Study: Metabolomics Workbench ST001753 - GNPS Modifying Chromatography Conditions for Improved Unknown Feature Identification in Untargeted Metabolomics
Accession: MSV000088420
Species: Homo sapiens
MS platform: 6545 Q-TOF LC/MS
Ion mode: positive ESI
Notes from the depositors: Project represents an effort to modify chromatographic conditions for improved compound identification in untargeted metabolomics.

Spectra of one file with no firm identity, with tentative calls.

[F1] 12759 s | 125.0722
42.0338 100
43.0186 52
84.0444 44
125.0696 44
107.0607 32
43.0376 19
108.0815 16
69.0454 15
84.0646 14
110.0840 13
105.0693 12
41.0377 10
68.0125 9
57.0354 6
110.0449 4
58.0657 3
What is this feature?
Neutral losses: H2O to 107.0607. Fragments with one fitting formula: 84.0444 C4H6NO+, 69.0454 C3H5N2+, 68.0125 C3H2NO+, 43.0186 C2H3O+, 42.0338 C2H4N+. No confident formula. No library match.

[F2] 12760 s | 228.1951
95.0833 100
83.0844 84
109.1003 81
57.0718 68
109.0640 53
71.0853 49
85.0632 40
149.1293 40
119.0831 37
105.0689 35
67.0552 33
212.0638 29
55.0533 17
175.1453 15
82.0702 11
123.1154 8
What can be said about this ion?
Composition C13H26NO2+; not identified further. (p = 0.97)

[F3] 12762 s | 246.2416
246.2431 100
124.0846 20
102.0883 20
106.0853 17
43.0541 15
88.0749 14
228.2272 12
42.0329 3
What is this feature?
Composition C14H32NO2+; not identified further.

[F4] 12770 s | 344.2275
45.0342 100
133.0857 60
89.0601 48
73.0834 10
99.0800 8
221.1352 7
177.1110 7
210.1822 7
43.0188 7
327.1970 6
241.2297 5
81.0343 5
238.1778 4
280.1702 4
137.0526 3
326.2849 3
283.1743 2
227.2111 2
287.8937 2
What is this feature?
Fragments: 133.0857 C6H13O3+, 89.0601 C4H9O2+, 45.0342 C2H5O+. Likely heptaethylene glycol, OCCOCCOCCOCCOCCOCCOCCO (C14H30O8, [M+NH4]+). Likely class: Organooxygen compounds. (p = 0.86).
Ranked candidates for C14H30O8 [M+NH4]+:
- heptaethylene glycol, OCCOCCOCCOCCOCCOCCOCCO, p=86%
- not listed, p=14%

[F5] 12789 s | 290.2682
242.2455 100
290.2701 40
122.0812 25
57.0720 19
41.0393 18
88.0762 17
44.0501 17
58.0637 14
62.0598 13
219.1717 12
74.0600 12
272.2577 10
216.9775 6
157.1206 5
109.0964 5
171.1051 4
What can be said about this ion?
Neutral losses: H2O to 272.2577. Composition C16H36NO3+; not identified further. A better scan would help confirm this.

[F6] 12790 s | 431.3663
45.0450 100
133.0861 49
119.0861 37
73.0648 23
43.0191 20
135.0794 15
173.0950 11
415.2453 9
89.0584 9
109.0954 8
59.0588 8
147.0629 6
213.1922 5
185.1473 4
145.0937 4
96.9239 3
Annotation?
Fragments with one fitting formula: 133.0861 C6H13O3+, 119.0861 C9H11+. No confident formula. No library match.

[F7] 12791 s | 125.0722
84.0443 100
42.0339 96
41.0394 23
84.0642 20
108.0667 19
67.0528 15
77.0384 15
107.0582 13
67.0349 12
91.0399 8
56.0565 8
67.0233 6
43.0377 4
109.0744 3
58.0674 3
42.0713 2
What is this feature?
Fragments with one fitting formula: 84.0443 C4H6NO+, 77.0384 C6H5+, 42.0339 C2H4N+, 41.0394 C3H5+. No confident formula. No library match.

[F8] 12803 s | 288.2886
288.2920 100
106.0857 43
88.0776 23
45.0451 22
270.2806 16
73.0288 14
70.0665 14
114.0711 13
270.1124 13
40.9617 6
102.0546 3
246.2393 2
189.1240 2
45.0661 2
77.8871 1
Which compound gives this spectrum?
Fragments with one fitting formula: 106.0857 C4H12NO2+, 73.0288 C3H5O2+. No confident formula. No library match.

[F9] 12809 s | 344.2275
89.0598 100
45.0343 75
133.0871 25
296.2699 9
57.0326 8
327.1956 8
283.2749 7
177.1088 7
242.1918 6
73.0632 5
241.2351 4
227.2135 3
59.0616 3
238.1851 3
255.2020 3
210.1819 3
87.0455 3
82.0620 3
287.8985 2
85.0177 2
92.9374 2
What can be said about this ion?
Fragments with one fitting formula: 89.0598 C4H9O2+, 57.0326 C3H5O+, 45.0343 C2H5O+. No confident formula. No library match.

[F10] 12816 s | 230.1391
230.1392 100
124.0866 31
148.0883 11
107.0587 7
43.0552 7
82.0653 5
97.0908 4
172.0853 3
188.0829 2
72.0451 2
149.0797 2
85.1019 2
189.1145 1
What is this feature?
Ion formula probably C12H16N5+. The call may need more than this one scan. (p = 0.79)

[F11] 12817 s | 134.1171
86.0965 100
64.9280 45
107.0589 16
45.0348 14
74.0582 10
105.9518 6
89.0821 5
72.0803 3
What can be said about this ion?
Ion formula probably C6H16NO2+. The call may need more than this one scan. (p = 0.84)

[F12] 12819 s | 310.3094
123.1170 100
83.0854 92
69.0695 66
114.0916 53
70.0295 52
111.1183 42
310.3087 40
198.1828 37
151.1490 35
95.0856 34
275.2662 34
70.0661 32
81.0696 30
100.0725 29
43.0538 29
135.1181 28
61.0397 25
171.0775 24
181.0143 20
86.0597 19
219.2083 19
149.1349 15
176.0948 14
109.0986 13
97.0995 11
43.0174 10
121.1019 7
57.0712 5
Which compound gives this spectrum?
Ion C20H40NO+, likely [M+H]+ of C20H39NO; structure open. (p = 0.91)

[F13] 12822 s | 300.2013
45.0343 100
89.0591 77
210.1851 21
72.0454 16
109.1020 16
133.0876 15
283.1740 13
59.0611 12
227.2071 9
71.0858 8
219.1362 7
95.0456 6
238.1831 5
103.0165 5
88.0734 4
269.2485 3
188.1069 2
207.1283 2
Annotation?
Neutral losses: NH3 to 283.1740. Likely Hexaethylene glycol, OCCOCCOCCOCCOCCOCCO (C12H26O7, [M+NH4]+). (p = 0.86).
Ranked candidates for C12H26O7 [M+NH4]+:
- Hexaethylene glycol, OCCOCCOCCOCCOCCOCCO, p=86%
- not listed, p=14%

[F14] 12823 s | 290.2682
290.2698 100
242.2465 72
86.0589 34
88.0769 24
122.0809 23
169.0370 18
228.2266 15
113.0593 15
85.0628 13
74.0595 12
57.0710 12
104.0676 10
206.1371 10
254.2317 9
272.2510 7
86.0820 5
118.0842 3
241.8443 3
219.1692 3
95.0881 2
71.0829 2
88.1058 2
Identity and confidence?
Ion C16H36NO3+, likely [M+H]+ of C16H35NO3; structure open. (p = 0.71)

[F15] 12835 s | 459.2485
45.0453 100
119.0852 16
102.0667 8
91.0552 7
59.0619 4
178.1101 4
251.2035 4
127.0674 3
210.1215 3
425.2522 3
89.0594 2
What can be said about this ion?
Fragments with one fitting formula: 119.0852 C9H11+, 91.0552 C7H7+. No confident formula. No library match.

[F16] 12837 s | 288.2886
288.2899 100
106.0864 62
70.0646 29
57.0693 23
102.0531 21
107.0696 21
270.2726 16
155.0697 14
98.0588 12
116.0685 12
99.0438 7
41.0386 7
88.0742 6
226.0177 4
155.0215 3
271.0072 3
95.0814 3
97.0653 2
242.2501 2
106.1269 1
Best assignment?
Main product ions: 106.0864 C4H12NO2+, 70.0646 C4H8N+, 57.0693 C4H9+, 41.0386 C3H5+. Ion C17H38NO2+, likely [M+H]+ of C17H37NO2; structure open. (p = 0.72).
Ranked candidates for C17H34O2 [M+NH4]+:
- Methyl hexadecanoate, CCCCCCCCCCCCCCCC(=O)OC, p=7%
- FA 17:0, CCCCCCCCCCCCCCCCC(=O)O, p=6%
- not listed, p=87%

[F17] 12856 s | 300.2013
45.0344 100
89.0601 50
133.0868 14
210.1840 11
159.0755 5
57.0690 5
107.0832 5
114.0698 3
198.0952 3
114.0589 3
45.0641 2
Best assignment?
Likely Hexaethylene glycol, OCCOCCOCCOCCOCCOCCO (C12H26O7, [M+NH4]+). (p = 0.89).
Ranked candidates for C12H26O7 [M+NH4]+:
- Hexaethylene glycol, OCCOCCOCCOCCOCCOCCO, p=89%
- not listed, p=11%

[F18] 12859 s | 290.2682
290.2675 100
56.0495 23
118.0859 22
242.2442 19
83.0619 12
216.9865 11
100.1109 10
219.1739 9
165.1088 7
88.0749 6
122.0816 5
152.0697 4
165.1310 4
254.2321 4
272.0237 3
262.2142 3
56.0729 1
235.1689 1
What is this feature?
Composition C16H36NO3+; not identified further. A better scan would help confirm this.

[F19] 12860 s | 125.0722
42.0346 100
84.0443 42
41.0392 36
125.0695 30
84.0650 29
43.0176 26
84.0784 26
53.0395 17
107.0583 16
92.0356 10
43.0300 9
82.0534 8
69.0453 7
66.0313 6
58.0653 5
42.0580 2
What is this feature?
Ion formula probably C6H9N2O+. (p = 0.67)
